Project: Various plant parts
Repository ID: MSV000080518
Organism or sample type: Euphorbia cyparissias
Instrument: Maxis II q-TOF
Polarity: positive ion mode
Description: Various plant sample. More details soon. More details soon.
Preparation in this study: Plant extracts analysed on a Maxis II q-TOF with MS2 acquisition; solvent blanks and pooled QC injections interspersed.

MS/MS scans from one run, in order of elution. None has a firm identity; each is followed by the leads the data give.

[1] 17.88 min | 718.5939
over 20%:
191.172 203.172 408.356 421.332 [C26H45O4+] 439.343 [C26H47O5+] 441.358 [C26H49O5+] 442.360 443.365 667.543 668.547
Interpretation: Tentative composition C44H80NO6+. A better scan would help confirm this. (p = 0.78)

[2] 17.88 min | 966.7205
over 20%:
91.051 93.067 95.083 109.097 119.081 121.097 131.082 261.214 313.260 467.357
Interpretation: No formula scored well. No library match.

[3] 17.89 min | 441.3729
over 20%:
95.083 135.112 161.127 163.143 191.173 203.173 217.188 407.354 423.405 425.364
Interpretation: Composition C30H49O2+; not identified further. Some main peaks are unassigned, so the spectrum may be mixed.

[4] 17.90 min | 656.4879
over 20%:
325.277 407.354 [C26H47O3+] 441.358 [C26H49O5+]
up to 20%:
109.097 121.025 191.173 203.173 229.187 408.357 442.362
Interpretation: Tentative composition C40H66NO6+. A better scan would help confirm this. (p = 0.74)

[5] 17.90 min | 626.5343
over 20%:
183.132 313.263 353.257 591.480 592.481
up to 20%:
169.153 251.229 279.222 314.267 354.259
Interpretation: Composition C37H72NO6+; not identified further. A better scan would help confirm this.

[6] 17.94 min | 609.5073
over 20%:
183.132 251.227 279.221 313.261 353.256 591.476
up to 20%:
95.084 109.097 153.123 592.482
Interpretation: Composition C37H69O6+; not identified further. A better scan would help confirm this. Some main peaks are unassigned, so the spectrum may be mixed.

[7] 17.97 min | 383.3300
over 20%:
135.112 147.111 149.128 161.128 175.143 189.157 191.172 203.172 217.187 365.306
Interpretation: Composition C27H43O+; not identified further. Some main peaks are unassigned, so the spectrum may be mixed.

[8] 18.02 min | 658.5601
over 20%:
263.228 313.264 327.278 337.261 351.279 467.357 481.372 589.502 [C34H69O7+ (C4H7N lost)]
up to 20%:
245.217 328.280
Interpretation: Tentative composition C38H76NO7+. A better scan would help confirm this. (p = 0.89)

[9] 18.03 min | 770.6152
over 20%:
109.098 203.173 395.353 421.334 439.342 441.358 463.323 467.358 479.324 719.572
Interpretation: No formula scored well. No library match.

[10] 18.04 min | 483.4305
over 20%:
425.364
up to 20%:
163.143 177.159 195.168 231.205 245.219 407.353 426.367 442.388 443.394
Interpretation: C32H55N2O+; most likely C32H54N2O as [M+H]+. No structure assigned. A better scan would help confirm this. (p = 0.77)

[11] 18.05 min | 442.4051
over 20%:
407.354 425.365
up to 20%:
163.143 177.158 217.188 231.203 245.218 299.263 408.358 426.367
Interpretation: Tentative composition C30H52NO+.

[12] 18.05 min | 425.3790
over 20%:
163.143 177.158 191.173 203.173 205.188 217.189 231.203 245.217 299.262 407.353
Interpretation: Composition C30H49O+; not identified further. Some main peaks are unassigned, so the spectrum may be mixed.

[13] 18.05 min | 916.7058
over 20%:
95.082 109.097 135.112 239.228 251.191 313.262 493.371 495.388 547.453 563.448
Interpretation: Tentative composition C51H98NO12+.

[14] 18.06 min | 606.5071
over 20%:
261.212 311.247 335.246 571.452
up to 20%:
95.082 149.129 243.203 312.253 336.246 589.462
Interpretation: Tentative composition C37H68NO5+. (p = 0.76)

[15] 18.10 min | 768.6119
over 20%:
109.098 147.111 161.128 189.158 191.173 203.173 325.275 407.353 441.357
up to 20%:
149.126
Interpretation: Tentative composition C48H82NO6+. A better scan would help confirm this. Some main peaks are unassigned, so the spectrum may be mixed.

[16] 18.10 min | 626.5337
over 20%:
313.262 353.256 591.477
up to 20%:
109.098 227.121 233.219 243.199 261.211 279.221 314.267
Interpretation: Composition C37H72NO6+; not identified further. Class: Glycerolipids. A better scan would help confirm this. (p = 0.97)

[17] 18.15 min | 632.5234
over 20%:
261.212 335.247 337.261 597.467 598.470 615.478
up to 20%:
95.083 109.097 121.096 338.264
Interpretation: Composition C39H70NO5+; not identified further. A better scan would help confirm this. Some main peaks are unassigned, so the spectrum may be mixed.

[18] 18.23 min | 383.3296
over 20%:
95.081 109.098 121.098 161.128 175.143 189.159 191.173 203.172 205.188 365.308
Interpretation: Tentative composition C27H43O+. Some main peaks are unassigned, so the spectrum may be mixed.

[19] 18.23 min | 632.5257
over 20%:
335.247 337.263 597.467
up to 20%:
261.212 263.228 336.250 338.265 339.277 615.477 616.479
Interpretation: Composition C39H70NO5+; not identified further. Class: Glycerolipids. A better scan would help confirm this. (p = 0.97)

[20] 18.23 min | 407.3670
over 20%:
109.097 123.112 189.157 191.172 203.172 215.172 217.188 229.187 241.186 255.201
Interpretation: Tentative composition C30H47+. A better scan would help confirm this. Some main peaks are unassigned, so the spectrum may be mixed.

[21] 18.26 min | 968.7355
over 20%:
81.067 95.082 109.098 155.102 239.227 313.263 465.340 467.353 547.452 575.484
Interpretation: Tentative composition C55H102NO12+. A better scan would help confirm this. Some main peaks are unassigned, so the spectrum may be mixed.

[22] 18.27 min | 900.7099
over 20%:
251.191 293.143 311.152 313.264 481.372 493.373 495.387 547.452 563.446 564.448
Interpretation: No formula scored well. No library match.

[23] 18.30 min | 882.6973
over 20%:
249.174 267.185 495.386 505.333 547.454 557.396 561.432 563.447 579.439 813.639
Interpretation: No formula scored well. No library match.

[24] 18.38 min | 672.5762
over 20%:
263.227 337.261 341.293 495.387 603.514 [C35H71O7+ (C4H7N lost)]
up to 20%:
245.219 338.264 342.296 496.391 604.517
Interpretation: Composition C39H78NO7+; not identified further. A better scan would help confirm this. (p = 0.96)

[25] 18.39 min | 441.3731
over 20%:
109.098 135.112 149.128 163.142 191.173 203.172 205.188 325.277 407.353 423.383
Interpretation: Composition C30H49O2+; not identified further. Some main peaks are unassigned, so the spectrum may be mixed.

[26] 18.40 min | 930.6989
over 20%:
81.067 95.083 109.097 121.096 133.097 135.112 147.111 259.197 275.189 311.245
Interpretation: Small ions: 147.111 C6H15N2O2+. No formula scored well. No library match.

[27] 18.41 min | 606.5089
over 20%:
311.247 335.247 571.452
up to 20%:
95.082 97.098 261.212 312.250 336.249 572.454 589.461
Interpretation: Tentative composition C37H68NO5+. (p = 0.76)

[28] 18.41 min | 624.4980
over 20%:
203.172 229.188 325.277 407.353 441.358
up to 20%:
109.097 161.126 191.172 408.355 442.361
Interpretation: Tentative composition C40H66NO4+. A better scan would help confirm this. Some main peaks are unassigned, so the spectrum may be mixed.

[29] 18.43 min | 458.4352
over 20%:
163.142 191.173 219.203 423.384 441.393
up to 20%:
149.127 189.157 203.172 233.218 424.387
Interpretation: Tentative composition C31H56NO+. Some main peaks are unassigned, so the spectrum may be mixed.

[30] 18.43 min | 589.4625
over 20%:
107.045 [C2H7N2O3+] 109.096 149.091 [C5H13N2O3+] 159.109 161.127 [C7H17N2O2+] 175.144 [C8H19N2O2+] 203.171 297.247 365.307 [C23H41O3+] 423.346 [C26H47O4+]
Interpretation: Tentative composition C35H61N2O5+. (p = 0.53)
